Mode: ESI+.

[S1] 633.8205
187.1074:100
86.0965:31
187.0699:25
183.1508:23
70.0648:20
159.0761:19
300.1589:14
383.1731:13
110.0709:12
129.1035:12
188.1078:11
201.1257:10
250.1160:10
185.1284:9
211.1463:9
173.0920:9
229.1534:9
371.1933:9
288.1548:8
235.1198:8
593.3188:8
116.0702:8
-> By mass alone: 173.0920 C7H13N2O3+, 159.0761 C6H11N2O3+, 116.0702 C5H10NO2+, 110.0709 C5H8N3+, 86.0965 C5H12N+, 70.0648 C4H8N+. Commonly read as 86.0965 (leucine or isoleucine immonium), 70.0648 (proline immonium), though other structures fit. Eluted at 3.2 min.

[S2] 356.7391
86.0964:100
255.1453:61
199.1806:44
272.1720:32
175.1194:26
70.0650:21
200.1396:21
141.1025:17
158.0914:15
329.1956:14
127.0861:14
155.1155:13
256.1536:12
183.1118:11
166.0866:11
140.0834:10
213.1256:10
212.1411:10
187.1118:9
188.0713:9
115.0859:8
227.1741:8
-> By mass alone: 141.1025 C7H13N2O+, 115.0859 C5H11N2O+, 86.0964 C5H12N+, 70.0650 C4H8N+. Commonly read as 86.0964 (leucine or isoleucine immonium), 70.0650 (proline immonium), though other structures fit. Eluted at 3.2 min.

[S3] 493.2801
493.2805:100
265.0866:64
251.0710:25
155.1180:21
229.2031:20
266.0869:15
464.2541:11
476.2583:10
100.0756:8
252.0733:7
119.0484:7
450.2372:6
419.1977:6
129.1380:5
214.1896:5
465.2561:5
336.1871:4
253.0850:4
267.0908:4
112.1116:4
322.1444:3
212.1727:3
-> Tentatively O=C1C2c3cc(ccc3OC2c2ccc(O)cc2)C2CC(O)=NCCCN1CCCCNCCCN2 or a related isomer (C28H36N4O4, [M+H]+). Eluted at 3.2 min.
Fragment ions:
  100.0756 C5H10NO+
  112.1116 C7H14N+
  119.0484 C8H7O+
  129.1380 C7H17N2+
  155.1180 C8H15N2O+
  251.0710 C16H11O3+
  253.0850 C16H13O3+
  265.0866 C17H13O3+
  322.1444 C20H20NO3+
  419.1977 C25H27N2O4+
  450.2372 C26H32N3O4+
  464.2541 C27H34N3O4+
  493.2805 C28H37N4O4+ precursor
Possible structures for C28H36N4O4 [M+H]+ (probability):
  O=C1C2c3cc(ccc3OC2c2ccc(O)cc2)C2CC(O)=NCCCN1CCCCNCCCN2: 35%
  O=C1CC2NCCCNCCCCN(CCCN1)C(=O)C=Cc1ccc(O)c(c1)Oc1ccc2cc1: 12%
  O=C1CC2NCCCNCCCCN(CCCN1)C(=O)C1c3c(cccc32)OC1c1ccc(O)cc1: 11%
  O=C1CC2NCCCCNCCCN(CCCN1)C(=O)C1c3cc2ccc3OC1c1ccc(O)cc1: 6%
  something else: 36%

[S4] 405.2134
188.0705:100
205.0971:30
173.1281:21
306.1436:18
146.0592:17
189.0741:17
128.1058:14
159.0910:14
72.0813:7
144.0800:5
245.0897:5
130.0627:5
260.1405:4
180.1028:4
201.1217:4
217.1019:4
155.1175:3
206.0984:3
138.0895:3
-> [M+H]+ of C20H28N4O5; probably CC(C)C(N)C(=O)NC(C(=O)NC(Cc1c[nH]c2ccccc12)C(=O)O)C(C)O or a near isomer. Likely class: Polypeptides. Eluted at 3.3 min.
Fragment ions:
  72.0813 C4H10N+
  144.0800 C10H10N+
  146.0592 C9H8NO+
  159.0910 C10H11N2+
  173.1281 C8H17N2O2+
  188.0705 C11H10NO2+
  205.0971 C11H13N2O2+
  306.1436 C15H20N3O4+
Possible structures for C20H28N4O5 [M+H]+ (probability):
  CC(C)C(N)C(=O)NC(C(=O)NC(Cc1c[nH]c2ccccc12)C(=O)O)C(C)O: 73%
  something else: 27%

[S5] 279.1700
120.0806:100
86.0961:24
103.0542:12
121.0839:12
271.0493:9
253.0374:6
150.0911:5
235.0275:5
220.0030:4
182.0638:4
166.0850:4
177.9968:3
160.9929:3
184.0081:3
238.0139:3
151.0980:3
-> Tentatively 2-[[(2S)-2-amino-3-phenylpropanoyl]amino]hexanoic acid, CCCCC(NC(=O)C(N)Cc1ccccc1)C(=O)O or a related isomer (C15H22N2O3, [M+H]+). Likely class: Carboxylic acids and derivatives. This scan alone may not settle the call. Eluted at 3.3 min.
Fragment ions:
  86.0961 C5H12N+
  103.0542 C8H7+
  120.0806 C8H10N+
  150.0911 C9H12NO+

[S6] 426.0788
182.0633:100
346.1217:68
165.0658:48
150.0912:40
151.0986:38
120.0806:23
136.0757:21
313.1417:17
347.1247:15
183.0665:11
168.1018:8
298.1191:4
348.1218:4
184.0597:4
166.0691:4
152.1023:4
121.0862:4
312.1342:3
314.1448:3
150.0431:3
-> Likely formula C17H19N3O6S2 ([M+H]+, ion C17H20N3O6S2+). Eluted at 3.3 min.
Fragment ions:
  120.0806 C8H10N+
  136.0757 C8H10NO+
  150.0912 C9H12NO+
  151.0986 C9H13NO+•
  165.0658 C8H9N2O2+
  168.1018 C9H14NO2+
  182.0633 C9H12NOS+
  184.0597 C8H10NO4+
  298.1191 C16H16N3O3+
  313.1417 C17H19N3O3+•
  346.1217 C17H20N3O3S+

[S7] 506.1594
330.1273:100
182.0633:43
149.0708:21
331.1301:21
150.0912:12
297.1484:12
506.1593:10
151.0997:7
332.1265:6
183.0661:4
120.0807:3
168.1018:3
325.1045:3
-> Likely formula C23H27N3O8S ([M+H]+, ion C23H28N3O8S+). Eluted at 3.3 min.
Fragment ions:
  149.0708 C8H9N2O+
  150.0912 C9H12NO+
  182.0633 C9H12NOS+
  330.1273 C17H20N3O2S+
  506.1593 C23H28N3O8S+ precursor

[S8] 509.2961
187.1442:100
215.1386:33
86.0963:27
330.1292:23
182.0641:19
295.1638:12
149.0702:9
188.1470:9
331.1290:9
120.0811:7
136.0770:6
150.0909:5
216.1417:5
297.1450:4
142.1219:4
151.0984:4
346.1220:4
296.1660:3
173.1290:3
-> Likely formula C25H40N4O7 ([M+H]+, ion C25H41N4O7+). Likely class: Polypeptides. Eluted at 3.3 min.
Fragment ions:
  86.0963 C5H12N+
  120.0811 C8H10N+
  142.1219 C8H16NO+
  149.0702 C8H9N2O+
  150.0909 C9H12NO+
  151.0984 C7H11N4+
  187.1442 C9H19N2O2+
  215.1386 C10H19N2O3+
  297.1450 C14H21N2O5+
  330.1292 C13H20N3O7+

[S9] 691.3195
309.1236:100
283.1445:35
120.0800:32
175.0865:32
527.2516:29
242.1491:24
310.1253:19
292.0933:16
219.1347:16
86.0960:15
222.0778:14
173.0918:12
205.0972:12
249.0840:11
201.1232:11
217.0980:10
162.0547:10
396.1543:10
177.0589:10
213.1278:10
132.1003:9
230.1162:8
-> Ion formula probably C33H47N4O12+. This scan alone may not settle the call. Eluted at 3.3 min.
Fragment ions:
  86.0960 C5H12N+
  120.0800 C8H10N+
  162.0547 C9H8NO2+
  173.0918 C7H13N2O3+
  175.0865 C10H11N2O+
  201.1232 C9H17N2O3+
  205.0972 C11H13N2O2+
  213.1278 C15H17O+
  219.1347 C9H19N2O4+
  222.0778 C14H10N2O+•
  242.1491 C11H20N3O3+
  283.1445 C17H19N2O2+
  292.0933 C13H14N3O5+
  309.1236 C18H17N2O3+
  396.1543 C21H22N3O5+

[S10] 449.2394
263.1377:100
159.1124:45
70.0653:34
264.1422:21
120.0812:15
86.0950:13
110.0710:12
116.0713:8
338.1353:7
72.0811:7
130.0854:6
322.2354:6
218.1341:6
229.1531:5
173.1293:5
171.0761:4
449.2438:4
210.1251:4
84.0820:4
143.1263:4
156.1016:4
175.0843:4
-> Likely formula C22H32N4O6 ([M+H]+, ion C22H33N4O6+). Eluted at 3.4 min.

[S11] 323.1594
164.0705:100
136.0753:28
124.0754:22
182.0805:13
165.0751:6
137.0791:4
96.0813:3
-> Ion formula probably C16H23N2O5+. Eluted at 3.4 min.
Fragment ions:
  124.0754 C7H10NO+
  136.0753 C8H10NO+
  164.0705 C9H10NO2+
  182.0805 C9H12NO3+

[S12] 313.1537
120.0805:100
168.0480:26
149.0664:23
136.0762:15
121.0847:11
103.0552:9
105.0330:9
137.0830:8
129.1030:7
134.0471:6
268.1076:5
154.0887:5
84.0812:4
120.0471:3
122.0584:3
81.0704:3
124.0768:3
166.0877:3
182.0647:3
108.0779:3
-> [M+H]+ of C18H20N2O3; probably Phe-Phe, NC(Cc1ccccc1)C(=O)NC(Cc1ccccc1)C(=O)O or a near isomer. Likely class: Carboxylic acids and derivatives. Eluted at 3.4 min.
Fragment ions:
  105.0330 C7H5O+
  120.0805 C8H10N+
  129.1030 C6H13N2O+
  136.0762 C8H10NO+
Possible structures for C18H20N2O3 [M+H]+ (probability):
  Phe-Phe, NC(Cc1ccccc1)C(=O)NC(Cc1ccccc1)C(=O)O: 83%
  something else: 17%

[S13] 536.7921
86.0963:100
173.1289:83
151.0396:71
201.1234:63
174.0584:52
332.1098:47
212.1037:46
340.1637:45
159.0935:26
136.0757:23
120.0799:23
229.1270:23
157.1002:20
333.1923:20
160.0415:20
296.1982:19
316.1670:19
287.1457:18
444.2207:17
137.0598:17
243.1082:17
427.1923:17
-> By mass alone: 137.0598 C8H9O2+, 136.0757 C8H10NO+, 86.0963 C5H12N+. Commonly read as 136.0757 (tyrosine immonium), 86.0963 (leucine or isoleucine immonium), though other structures fit. Eluted at 3.5 min.

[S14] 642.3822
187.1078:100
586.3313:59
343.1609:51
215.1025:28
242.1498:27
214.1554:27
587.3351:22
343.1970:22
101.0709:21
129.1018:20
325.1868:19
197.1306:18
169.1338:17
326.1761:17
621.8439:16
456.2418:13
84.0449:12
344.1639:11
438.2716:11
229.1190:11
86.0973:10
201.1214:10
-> Likely formula C29H51N7O9 ([M+H]+, ion C29H52N7O9+). This scan alone may not settle the call. Eluted at 3.5 min.
Fragment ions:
  84.0449 C4H6NO+
  86.0973 C5H12N+
  101.0709 C4H9N2O+
  129.1018 C6H13N2O+
  169.1338 C9H17N2O+
  187.1078 C8H15N2O3+
  214.1554 C10H20N3O2+
  215.1025 C9H15N2O4+
  242.1498 C11H20N3O3+
  326.1761 C20H24NO3+
  343.1609 C14H23N4O6+
  438.2716 C21H36N5O5+
  456.2418 C15H34N7O9+
  586.3313 C26H46N6O9+•

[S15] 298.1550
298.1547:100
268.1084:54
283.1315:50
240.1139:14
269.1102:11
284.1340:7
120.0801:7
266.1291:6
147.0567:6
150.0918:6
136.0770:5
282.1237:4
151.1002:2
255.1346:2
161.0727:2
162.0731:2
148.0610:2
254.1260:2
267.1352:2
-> [M+H]+ of C17H19N3O2; best candidate, uncertain: COc1ccc2nc(Cc3ncc(C)c(OC)c3C)[nH]c2c1. Eluted at 3.5 min.
Fragment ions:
  120.0801 C8H10N+
  150.0918 C9H12NO+
  266.1291 C16H16N3O+
  268.1084 C15H14N3O2+
  282.1237 C16H16N3O2+
  283.1315 C16H17N3O2+•
  298.1547 C17H20N3O2+ precursor
Possible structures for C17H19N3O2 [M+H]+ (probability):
  COc1ccc2nc(Cc3ncc(C)c(OC)c3C)[nH]c2c1: 52%
  C=C1C(C)=C(OC)C(C)=CN1c1nc2ccc(OC)cc2[nH]1: 16%
  COc1ccc2c(c1)=NC(C)(c1ncc(C)c(OC)c1C)N=2: 4%
  something else: 28%

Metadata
Species: Acinonyx jubatus
MS platform: maXis
Study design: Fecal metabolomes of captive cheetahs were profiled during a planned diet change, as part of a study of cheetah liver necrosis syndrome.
Extract: 50% methanol
Method: C18 UHPLC, maXis Q-TOF, positive mode
Treatment: beef-only diet
Material: feces
Dataset: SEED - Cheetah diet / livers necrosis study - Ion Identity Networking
